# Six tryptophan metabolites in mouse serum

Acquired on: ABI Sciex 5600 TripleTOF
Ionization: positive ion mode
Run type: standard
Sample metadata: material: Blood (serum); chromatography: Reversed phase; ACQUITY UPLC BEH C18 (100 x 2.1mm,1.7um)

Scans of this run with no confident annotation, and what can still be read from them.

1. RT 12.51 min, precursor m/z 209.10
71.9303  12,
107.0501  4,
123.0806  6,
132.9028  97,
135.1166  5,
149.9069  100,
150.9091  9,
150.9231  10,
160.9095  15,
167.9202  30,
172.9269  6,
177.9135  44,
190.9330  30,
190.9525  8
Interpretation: Reads as inorganic or metal-containing ion. (p = 0.80)

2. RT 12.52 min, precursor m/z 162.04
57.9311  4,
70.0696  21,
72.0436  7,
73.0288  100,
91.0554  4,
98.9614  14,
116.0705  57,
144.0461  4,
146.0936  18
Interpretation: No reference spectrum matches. No confident formula.

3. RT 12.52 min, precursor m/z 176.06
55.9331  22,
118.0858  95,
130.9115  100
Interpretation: Reads as inorganic or metal-containing ion. This scan alone may not settle the call. (p = 0.78)

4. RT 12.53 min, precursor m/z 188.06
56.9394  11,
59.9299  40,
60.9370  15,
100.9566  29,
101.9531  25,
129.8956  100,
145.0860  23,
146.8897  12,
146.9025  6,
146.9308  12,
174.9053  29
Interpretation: Reads as inorganic or metal-containing ion. This scan alone may not settle the call. (p = 0.78)

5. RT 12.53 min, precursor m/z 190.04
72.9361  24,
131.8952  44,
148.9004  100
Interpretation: Reads as inorganic or metal-containing ion. This scan alone may not settle the call. (p = 0.78)

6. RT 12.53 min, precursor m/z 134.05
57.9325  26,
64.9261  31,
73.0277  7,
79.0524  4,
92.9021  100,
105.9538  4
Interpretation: Reads as inorganic or metal-containing ion. (p = 0.80)

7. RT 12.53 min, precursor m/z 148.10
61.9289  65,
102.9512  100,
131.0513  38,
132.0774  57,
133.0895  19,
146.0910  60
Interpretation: Reads as inorganic or metal-containing ion. This scan alone may not settle the call. (p = 0.78)

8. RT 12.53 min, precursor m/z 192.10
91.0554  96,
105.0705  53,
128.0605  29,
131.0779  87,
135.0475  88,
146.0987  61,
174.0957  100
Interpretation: Reads as inorganic or metal-containing ion. This scan alone may not settle the call. (p = 0.78)
